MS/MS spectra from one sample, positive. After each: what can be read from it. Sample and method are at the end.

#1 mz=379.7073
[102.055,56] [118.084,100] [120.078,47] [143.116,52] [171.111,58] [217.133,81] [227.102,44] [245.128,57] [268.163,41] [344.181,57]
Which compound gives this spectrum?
Small ions: 102.055 C4H8NO2+. Retention 2.6 min.

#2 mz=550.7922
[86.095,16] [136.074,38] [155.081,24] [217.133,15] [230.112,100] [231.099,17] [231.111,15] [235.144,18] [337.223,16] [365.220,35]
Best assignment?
Small ions: 86.095 C5H12N+. Commonly read as 86.095 (leucine or isoleucine immonium), though other structures fit. Retention 2.7 min.

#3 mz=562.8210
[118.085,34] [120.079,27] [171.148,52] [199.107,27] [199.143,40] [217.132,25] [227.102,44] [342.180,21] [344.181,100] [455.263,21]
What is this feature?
Small ions: 118.085 C5H12NO2+. Retention 2.8 min.

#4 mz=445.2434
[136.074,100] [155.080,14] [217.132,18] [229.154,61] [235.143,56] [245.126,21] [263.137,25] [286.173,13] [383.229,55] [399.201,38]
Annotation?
Neutral losses: C2H6O to 399.201. Retention 2.8 min.

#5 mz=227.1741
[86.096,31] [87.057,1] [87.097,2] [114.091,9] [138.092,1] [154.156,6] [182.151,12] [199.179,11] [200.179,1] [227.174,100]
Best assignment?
Tentatively Cyclo(L-leucyl-leucyl), CC(C)CC1NC(=O)C(CC(C)C)NC1=O or a related isomer (C12H22N2O2, [M+H]+). Retention 2.8 min.
Assigned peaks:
- 86.096 C5H12N+
- 114.091 C6H12NO+
- 199.179 C11H23N2O+ (loss of CO)
- 227.174 C12H23N2O2+ (precursor)
Possible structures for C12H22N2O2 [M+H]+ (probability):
- 0.50 Cyclo(L-leucyl-leucyl), CC(C)CC1NC(=O)C(CC(C)C)NC1=O
- 0.04 Cyclo-(Leu-Ile), CCC(C)C1N=C(O)C(CC(C)C)N=C1O
- 0.46 other

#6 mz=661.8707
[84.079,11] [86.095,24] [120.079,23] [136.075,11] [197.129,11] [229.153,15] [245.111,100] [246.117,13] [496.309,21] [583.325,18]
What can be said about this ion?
Small ions: 86.095 C5H12N+. Commonly read as 86.095 (leucine or isoleucine immonium), though other structures fit. Retention 2.8 min.

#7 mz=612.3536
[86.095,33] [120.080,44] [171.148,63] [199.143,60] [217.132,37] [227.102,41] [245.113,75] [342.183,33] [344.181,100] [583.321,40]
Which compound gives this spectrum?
Small ions: 120.080 C8H10N+, 86.095 C5H12N+. Commonly read as 120.080 (phenylalanine immonium), 86.095 (leucine or isoleucine immonium), though other structures fit. Retention 2.9 min.

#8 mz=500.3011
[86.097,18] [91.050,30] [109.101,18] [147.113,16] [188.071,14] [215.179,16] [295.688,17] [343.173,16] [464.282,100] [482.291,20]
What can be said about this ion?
Tentative composition C29H42NO6+. Retention 3.1 min.
Assigned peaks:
- 86.097 C5H12N+
- 109.101 C8H13+
- 188.071 C11H10NO2+
- 215.179 C16H23+
- 464.282 C29H38NO4+ (loss of 2 H2O)
- 482.291 C29H40NO5+ (loss of H2O)

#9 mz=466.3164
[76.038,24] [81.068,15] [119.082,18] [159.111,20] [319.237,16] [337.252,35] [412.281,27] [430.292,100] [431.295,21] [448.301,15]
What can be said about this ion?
Ion C26H44NO6+, likely [M+H]+ of C26H43NO6; structure open. Retention 3.1 min.
Assigned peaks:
- 76.038 C2H6NO2+
- 337.252 C24H33O+
- 430.292 C26H40NO4+ (loss of 2 H2O)
- 448.301 C26H42NO5+ (loss of H2O)

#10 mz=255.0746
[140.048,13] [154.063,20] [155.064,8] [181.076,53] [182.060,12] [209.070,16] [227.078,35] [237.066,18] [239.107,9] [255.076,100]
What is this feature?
Ion C14H11N2O3+, likely [M+H]+ of C14H10N2O3; structure open. A better scan would help confirm this. Retention 3.2 min.
Assigned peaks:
- 140.048 C10H6N+
- 181.076 C12H9N2+ (loss of C2H2O3)
- 182.060 C12H8NO+ (loss of C2H3NO2)
- 209.070 C13H9N2O+ (loss of CH2O2)
- 237.066 C14H9N2O2+ (loss of H2O)
- 255.076 C14H11N2O3+ (precursor)

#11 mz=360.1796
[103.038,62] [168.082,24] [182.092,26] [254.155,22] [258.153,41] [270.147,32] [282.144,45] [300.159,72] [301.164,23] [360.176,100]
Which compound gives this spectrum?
Ion C20H26NO5+, likely [M+H]+ of C20H25NO5; structure open. A better scan would help confirm this. Retention 3.2 min.
Assigned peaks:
- 103.038 C4H7O3+
- 182.092 C10H14O3+•
- 254.155 C17H20NO+
- 270.147 C17H20NO2+ (loss of C3H6O3)
- 282.144 C15H22O5+•
- 300.159 C18H22NO3+ (loss of C2H4O2)
- 360.176 C20H26NO5+ (precursor)
Possible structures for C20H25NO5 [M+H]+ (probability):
- 0.16 CCC(C)C=C(C)C=Cc1cc2c(cn1)C(=O)C(C)(O)C2(O)C(=O)OC
- 0.84 other

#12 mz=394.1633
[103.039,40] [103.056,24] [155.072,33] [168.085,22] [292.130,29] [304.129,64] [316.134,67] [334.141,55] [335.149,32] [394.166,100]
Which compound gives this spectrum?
Tentative composition C23H24NO5+. Retention 3.2 min.
Assigned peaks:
- 103.039 C4H7O3+
- 155.072 C11H9N+•
- 292.130 C16H20O5+•
- 304.129 C17H20O5+•
- 316.134 C21H18NO2+ (loss of C2H6O3)
- 334.141 C21H20NO3+ (loss of C2H4O2)
- 335.149 C21H21NO3+•
- 394.166 C23H24NO5+ (precursor)

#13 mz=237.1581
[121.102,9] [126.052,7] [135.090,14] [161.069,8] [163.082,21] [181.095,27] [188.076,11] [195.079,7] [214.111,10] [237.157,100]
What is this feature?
Neutral losses: C4H8 to 181.095. Retention 3.2 min.

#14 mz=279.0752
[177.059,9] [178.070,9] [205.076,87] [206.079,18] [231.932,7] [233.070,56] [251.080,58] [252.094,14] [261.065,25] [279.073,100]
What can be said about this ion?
Neutral losses: H2O to 261.065, CO to 251.080, CH2O2 to 233.070, C2H2O3 to 205.076. Formula candidates: C16H11N2O3+ (51% of fragment height). If right, neutral C16H10N2O3, [M+H]+. Assuming C16H11N2O3+: fragment formulas: 261.065 C16H9N2O2+, 251.080 C15H11N2O2+, 233.070 C15H9N2O+, 205.076 C14H9N2+. Retention 3.2 min.

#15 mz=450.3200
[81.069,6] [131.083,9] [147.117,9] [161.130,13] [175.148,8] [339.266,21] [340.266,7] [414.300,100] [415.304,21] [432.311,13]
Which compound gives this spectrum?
Likely Glycoursodeoxycholic acid, CC(CCC(=O)NCC(=O)O)C1CCC2C3C(O)CC4CC(O)CCC4(C)C3CCC12C (C26H43NO5, [M+H]+). A better scan would help confirm this. Retention 3.2 min.
Assigned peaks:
- 81.069 C6H9+
- 147.117 C11H15+
- 175.148 C13H19+
- 339.266 C24H35O+
- 414.300 C26H40NO3+ (loss of 2 H2O)
- 432.311 C26H42NO4+ (loss of H2O)
Possible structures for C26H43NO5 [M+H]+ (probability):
- 0.78 Glycoursodeoxycholic acid, CC(CCC(=O)NCC(=O)O)C1CCC2C3C(O)CC4CC(O)CCC4(C)C3CCC12C
- 0.03 glycodeoxycholic acid, CC(CCC(=O)NCC(=O)O)C1CCC2C3CCC4CC(O)CCC4(C)C3CC(O)C12C
- 0.19 other

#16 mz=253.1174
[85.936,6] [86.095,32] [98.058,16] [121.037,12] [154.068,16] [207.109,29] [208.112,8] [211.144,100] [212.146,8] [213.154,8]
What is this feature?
Tentative composition C12H17N2O4+. A better scan would help confirm this. Much of the strong signal is not assigned to this ion. Retention 3.3 min.

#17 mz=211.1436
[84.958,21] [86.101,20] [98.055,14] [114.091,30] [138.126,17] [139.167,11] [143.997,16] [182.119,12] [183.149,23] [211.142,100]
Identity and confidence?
Tentatively Cyclo(proline-leucine), CC(C)CC1NC(=O)C2CCCN2C1=O or a related isomer (C11H18N2O2, [M+H]+). Retention 3.3 min.

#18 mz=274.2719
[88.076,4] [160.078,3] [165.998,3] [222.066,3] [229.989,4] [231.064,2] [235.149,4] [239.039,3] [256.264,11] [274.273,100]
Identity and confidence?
Ion formula C16H36NO2+; adduct and structure open. A better scan would help confirm this. Retention 3.4 min.

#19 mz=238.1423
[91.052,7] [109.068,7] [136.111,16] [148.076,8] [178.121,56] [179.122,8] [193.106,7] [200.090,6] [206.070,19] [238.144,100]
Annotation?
Ion C13H20NO3+, likely [M+H]+ of C13H19NO3; structure open. A better scan would help confirm this. Retention 3.4 min.
Assigned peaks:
- 136.111 C9H14N+
- 148.076 C9H10NO+ (loss of C4H10O2)
- 178.121 C11H16NO+ (loss of C2H4O2)
- 238.144 C13H20NO3+ (precursor)

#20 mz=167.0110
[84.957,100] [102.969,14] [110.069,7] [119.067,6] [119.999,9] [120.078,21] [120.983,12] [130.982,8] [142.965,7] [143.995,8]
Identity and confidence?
Reads as calcium adduct ion (CaC3H8N2O2Na+). A better scan would help confirm this. Retention 3.5 min.

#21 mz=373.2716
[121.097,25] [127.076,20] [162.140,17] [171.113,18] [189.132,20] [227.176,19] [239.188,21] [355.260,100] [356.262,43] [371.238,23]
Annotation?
Ion formula C24H37O3+; adduct and structure open. A better scan would help confirm this. Much of the strong signal is not assigned to this ion. Retention 3.5 min.

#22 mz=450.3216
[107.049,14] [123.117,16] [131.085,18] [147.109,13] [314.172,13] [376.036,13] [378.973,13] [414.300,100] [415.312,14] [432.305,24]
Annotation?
Ion C26H44NO5+, likely [M+H]+ of C26H43NO5; structure open. Retention 3.6 min.

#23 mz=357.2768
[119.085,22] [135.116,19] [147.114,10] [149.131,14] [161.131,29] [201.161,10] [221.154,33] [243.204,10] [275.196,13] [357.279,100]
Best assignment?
Tentative composition C24H37O2+. Retention 3.6 min.

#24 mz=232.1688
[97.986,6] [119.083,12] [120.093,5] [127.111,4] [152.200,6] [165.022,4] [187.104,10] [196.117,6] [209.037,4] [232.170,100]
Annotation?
Ion formula C15H22NO+; adduct and structure open. A better scan would help confirm this. Retention 3.7 min.

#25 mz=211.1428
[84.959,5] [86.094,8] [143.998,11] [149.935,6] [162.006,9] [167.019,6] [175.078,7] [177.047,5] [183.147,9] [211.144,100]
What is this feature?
Ion formula C11H19N2O2+; adduct and structure open. A better scan would help confirm this. Retention 3.7 min.

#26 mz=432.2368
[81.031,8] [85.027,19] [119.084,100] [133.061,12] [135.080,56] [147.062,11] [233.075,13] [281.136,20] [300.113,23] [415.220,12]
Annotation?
Ion formula C24H34NO6+; adduct and structure open. A better scan would help confirm this. Retention 3.9 min.
Assigned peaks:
- 85.027 C4H5O2+
- 119.084 C9H11+
- 135.080 C9H11O+
- 281.136 C15H21O5+
- 300.113 C21H16O2+•

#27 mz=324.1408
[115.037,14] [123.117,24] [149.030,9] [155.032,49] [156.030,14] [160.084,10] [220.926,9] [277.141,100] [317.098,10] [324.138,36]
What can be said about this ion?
Ion formula C14H23NNaO6+; adduct and structure open. A better scan would help confirm this. Retention 4.0 min.

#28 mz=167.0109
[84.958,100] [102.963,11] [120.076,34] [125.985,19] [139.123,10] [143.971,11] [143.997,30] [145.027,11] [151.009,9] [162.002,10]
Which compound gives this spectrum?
Reads as inorganic or metal-containing ion. A better scan would help confirm this. Retention 4.0 min.

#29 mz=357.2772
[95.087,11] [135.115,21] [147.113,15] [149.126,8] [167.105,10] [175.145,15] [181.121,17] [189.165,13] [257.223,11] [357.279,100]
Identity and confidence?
Tentative composition C24H37O2+. Retention 4.1 min.

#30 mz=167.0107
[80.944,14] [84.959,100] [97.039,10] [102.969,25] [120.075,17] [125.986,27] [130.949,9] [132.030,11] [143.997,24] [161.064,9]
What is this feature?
Reads as calcium adduct ion (CaC3H8N2O2Na+). A better scan would help confirm this. Retention 4.5 min.

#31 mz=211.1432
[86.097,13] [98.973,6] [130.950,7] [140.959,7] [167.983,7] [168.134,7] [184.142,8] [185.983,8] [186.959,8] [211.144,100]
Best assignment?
Ion formula C11H19N2O2+; adduct and structure open. A better scan would help confirm this. Retention 4.6 min.

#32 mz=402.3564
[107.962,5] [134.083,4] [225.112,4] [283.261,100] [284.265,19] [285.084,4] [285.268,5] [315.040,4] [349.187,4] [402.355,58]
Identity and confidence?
Tentatively 2-hexadecanoyloxyethyl-bis(2-hydroxyethyl)-methylazanium, CCCCCCCCCCCCCCCC(=O)OCC[N+](C)(CCO)CCO or a related isomer (C23H48NO4, [M]+). A better scan would help confirm this. Retention 4.7 min.
Assigned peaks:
- 283.261 C18H35O2+
- 402.355 C23H48NO4+ (precursor)
Possible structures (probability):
- 0.64 2-hexadecanoyloxyethyl-bis(2-hydroxyethyl)-methylazanium, CCCCCCCCCCCCCCCC(=O)OCC[N+](C)(CCO)CCO as [M]+
- 0.03 2-[2-[2-(methylamino)ethoxy]ethoxy]ethyl hexadecanoate, CCCCCCCCCCCCCCCC(=O)OCCOCCOCCNC as [M+H]+
- 0.33 other

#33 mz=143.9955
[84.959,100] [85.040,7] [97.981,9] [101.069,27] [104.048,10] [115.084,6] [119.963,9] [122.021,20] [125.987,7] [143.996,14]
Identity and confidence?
Reads as inorganic or metal-containing ion. Retention 4.8 min.

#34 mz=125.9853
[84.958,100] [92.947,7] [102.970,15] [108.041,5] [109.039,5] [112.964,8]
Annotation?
Reads as calcium adduct ion (CaC3H4NO2+). Retention 5.0 min.

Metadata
Source given for the study: Homo sapiens
Instrument: maXis
Sample metadata: method: C18 reverse phase, positive ESI, maXis Impact HD; medium: reinforced clostridial medium; material: culture supernatant; extract: SPE, 100% methanol elution; setting: anaerobic
Project: HMP cultures full set
